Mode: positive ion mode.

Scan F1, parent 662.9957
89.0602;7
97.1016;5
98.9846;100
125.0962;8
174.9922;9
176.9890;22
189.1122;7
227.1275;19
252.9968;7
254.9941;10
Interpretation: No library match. No confident formula. Low-mass fragments fit 125.0962 C8H13O+, 89.0602 C4H9O2+. RT 4.7 min.

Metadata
Listed for the study as a whole: Homo sapiens, environmental samples
Instrument: Orbitrap (Q-Exactive)
Preparation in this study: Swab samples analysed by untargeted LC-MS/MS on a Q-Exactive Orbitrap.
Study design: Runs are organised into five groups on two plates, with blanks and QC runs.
This injection: material: swab
